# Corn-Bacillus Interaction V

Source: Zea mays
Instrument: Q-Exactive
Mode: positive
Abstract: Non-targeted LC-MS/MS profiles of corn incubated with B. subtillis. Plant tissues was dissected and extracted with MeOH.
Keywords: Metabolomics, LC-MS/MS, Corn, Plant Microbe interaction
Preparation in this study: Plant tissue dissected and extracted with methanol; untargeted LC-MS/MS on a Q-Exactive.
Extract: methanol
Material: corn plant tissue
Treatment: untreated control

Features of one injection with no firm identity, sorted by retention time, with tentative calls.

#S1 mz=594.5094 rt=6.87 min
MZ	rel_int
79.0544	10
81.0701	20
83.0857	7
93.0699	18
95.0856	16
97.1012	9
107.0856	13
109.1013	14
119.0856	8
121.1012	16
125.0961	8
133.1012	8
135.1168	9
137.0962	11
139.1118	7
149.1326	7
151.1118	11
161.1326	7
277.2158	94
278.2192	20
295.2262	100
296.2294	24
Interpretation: Likely formula C36H64O5 ([M+NH4]+, ion C36H68NO5+).
Annotated peaks: 79.0544: C6H7+; 81.0701: C6H9+; 83.0857: C6H11+; 93.0699: C7H9+; 95.0856: C7H11+; 97.1012: C7H13+; 107.0856: C8H11+; 109.1013: C8H13+; 119.0856: C9H11+; 121.1012: C9H13+; 125.0961: C8H13O+; 133.1012: C10H13+; 135.1168: C10H15+; 137.0962: C9H13O+; 139.1118: C9H15O+; 149.1326: C11H17+; 151.1118: C10H15O+; 161.1326: C12H17+; 277.2158: C18H29O2+; 295.2262: C18H31O3+

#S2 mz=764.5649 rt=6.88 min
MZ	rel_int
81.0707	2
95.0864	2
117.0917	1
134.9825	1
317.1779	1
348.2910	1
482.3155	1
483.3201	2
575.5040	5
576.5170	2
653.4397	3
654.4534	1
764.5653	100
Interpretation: Tentative composition C42H79NNaO9+. This scan alone may not settle the call.
Annotated peaks: 81.0707: C6H9+; 95.0864: C7H11+; 117.0917: C6H13O2+; 317.1779: C22H23NO+•; 348.2910: C22H38NO2+; 654.4534: C34H65NNaO9+ (loss of C8H14); 764.5653: precursor

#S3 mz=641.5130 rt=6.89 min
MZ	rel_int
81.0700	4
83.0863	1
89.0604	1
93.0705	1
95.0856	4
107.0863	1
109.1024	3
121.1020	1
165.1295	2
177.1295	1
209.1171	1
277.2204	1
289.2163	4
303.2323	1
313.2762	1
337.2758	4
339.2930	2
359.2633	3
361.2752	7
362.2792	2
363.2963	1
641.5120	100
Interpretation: Tentative composition C39H70NaO5+.
Annotated peaks: 81.0700: C6H9+; 83.0863: C6H11+; 93.0705: C7H9+; 95.0856: C7H11+; 107.0863: C8H11+; 121.1020: C9H13+; 209.1171: C12H17O3+; 289.2163: C19H29O2+; 303.2323: C20H31O2+; 337.2758: C21H37O3+; 361.2752: C23H37O3+; 641.5120: precursor

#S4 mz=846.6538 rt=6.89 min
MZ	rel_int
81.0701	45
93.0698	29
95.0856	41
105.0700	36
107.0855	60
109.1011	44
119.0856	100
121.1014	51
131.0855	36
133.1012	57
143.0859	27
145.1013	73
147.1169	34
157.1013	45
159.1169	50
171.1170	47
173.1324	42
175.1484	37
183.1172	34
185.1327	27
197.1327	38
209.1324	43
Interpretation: Low-mass fragments fit 173.1324 C13H17+, 171.1170 C13H15+, 159.1169 C12H15+, 157.1013 C12H13+, 147.1169 C11H15+, 145.1013 C11H13+, 143.0859 C11H11+, 133.1012 C10H13+, 131.0855 C10H11+, 121.1014 C9H13+, 119.0856 C9H11+, 109.1011 C8H13+, 107.0855 C8H11+, 105.0700 C8H9+, 95.0856 C7H11+, 93.0698 C7H9+, 81.0701 C6H9+.

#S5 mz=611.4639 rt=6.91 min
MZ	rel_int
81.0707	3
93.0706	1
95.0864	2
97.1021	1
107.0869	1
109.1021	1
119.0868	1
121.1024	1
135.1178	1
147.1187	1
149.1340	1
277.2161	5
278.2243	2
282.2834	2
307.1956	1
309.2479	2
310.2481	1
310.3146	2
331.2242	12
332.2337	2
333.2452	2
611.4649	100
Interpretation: Tentative composition C37H64NaO5+.
Annotated peaks: 81.0707: C6H9+; 93.0706: C7H9+; 95.0864: C7H11+; 97.1021: C7H13+; 109.1021: C8H13+; 135.1178: C10H15+; 277.2161: C18H29O2+; 278.2243: C18H30O2+•; 331.2242: C19H32NaO3+; 611.4649: precursor

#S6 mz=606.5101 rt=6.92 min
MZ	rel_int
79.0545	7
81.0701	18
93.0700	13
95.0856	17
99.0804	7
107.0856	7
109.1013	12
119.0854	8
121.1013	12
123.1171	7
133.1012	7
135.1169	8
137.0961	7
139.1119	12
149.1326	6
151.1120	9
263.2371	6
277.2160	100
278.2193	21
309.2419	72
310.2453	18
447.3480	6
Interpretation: Likely formula C37H64O5 ([M+NH4]+, ion C37H68NO5+). Class: Glycerolipids.
Annotated peaks: 79.0545: C6H7+; 81.0701: C6H9+; 93.0700: C7H9+; 95.0856: C7H11+; 99.0804: C6H11O+; 107.0856: C8H11+; 109.1013: C8H13+; 119.0854: C9H11+; 121.1013: C9H13+; 123.1171: C9H15+; 133.1012: C10H13+; 135.1169: C10H15+; 137.0961: C9H13O+; 139.1119: C9H15O+; 149.1326: C11H17+; 151.1120: C10H15O+; 263.2371: C18H31O+; 277.2160: C18H29O2+; 309.2419: C19H33O3+; 447.3480: C28H47O4+ (loss of C9H21NO)

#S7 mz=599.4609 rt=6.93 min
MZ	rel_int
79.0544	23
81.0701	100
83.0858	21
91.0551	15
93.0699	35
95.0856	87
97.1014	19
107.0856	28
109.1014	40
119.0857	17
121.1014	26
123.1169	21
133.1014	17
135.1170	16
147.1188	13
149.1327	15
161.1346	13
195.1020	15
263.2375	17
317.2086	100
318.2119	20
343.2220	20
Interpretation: Tentative composition C36H64NaO5+. This ion alone may not settle the call.
Annotated peaks: 79.0544: C6H7+; 81.0701: C6H9+; 83.0858: C6H11+; 91.0551: C7H7+; 93.0699: C7H9+; 95.0856: C7H11+; 97.1014: C7H13+; 107.0856: C8H11+; 109.1014: C8H13+; 119.0857: C9H11+; 121.1014: C9H13+; 123.1169: C9H15+; 133.1014: C10H13+; 135.1170: C10H15+; 149.1327: C11H17+; 195.1020: C11H15O3+; 263.2375: C18H31O+; 317.2086: C18H30NaO3+

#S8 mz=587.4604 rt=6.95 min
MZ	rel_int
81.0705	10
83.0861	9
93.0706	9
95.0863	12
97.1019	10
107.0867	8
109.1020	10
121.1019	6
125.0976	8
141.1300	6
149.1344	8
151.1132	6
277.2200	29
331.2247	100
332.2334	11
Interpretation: Low-mass fragments fit 121.1019 C9H13+, 109.1020 C8H13+, 97.1019 C7H13+, 95.0863 C7H11+, 93.0706 C7H9+, 83.0861 C6H11+, 81.0705 C6H9+.

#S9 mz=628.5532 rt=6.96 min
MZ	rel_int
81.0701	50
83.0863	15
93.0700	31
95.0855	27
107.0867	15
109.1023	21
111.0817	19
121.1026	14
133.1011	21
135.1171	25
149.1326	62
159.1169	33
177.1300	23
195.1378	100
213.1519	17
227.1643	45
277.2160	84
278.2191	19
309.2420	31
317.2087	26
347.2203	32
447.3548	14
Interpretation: Low-mass fragments fit 159.1169 C12H15+, 149.1326 C11H17+, 135.1171 C10H15+, 133.1011 C10H13+, 95.0855 C7H11+, 93.0700 C7H9+, 83.0863 C6H11+, 81.0701 C6H9+. Formula candidates: C37H74NO6+ (score 0.33, explains 71%).

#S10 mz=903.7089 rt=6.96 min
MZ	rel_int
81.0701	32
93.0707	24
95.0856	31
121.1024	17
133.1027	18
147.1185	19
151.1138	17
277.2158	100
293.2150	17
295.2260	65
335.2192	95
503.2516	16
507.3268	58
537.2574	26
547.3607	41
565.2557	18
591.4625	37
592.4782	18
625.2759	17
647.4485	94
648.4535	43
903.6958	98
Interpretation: Low-mass fragments fit 95.0856 C7H11+, 93.0707 C7H9+, 81.0701 C6H9+.

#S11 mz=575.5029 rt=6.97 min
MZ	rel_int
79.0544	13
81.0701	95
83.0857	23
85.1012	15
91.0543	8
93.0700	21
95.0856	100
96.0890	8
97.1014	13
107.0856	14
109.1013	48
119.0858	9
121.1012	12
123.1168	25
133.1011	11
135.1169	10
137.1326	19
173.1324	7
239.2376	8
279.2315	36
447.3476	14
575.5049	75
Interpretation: Likely formula C37H68O5 ([M+H-H2O]+, ion C37H67O4+). Class: Glycerolipids.
Annotated peaks: 79.0544: C6H7+; 81.0701: C6H9+; 83.0857: C6H11+; 85.1012: C6H13+; 91.0543: C7H7+; 93.0700: C7H9+; 95.0856: C7H11+; 97.1014: C7H13+; 107.0856: C8H11+; 109.1013: C8H13+; 119.0858: C9H11+; 121.1012: C9H13+; 123.1168: C9H15+; 133.1011: C10H13+; 135.1169: C10H15+; 137.1326: C10H17+; 173.1324: C13H17+; 239.2376: C16H31O+; 279.2315: C18H31O2+; 447.3476: C28H47O4+ (loss of C9H20); 575.5049: precursor

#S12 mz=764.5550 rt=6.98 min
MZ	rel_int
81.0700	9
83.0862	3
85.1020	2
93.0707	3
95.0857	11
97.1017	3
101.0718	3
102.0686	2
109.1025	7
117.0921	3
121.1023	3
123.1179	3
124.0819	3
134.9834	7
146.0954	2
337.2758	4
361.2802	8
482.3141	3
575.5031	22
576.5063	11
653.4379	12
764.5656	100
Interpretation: Low-mass fragments fit 123.1179 C9H15+, 117.0921 C6H13O2+, 101.0718 C4H9N2O+, 97.1017 C7H13+, 95.0857 C7H11+, 93.0707 C7H9+, 85.1020 C6H13+, 83.0862 C6H11+, 81.0700 C6H9+.

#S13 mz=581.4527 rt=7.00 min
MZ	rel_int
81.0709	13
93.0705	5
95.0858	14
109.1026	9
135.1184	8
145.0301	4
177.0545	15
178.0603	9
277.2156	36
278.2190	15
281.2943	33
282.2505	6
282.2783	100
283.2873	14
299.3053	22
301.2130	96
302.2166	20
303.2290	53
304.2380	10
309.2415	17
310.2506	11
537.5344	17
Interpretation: Tentative composition C36H62NaO4+.
Annotated peaks: 81.0709: C6H9+; 93.0705: C7H9+; 95.0858: C7H11+; 177.0545: C10H9O3+; 301.2130: C18H30NaO2+; 303.2290: C18H32NaO2+
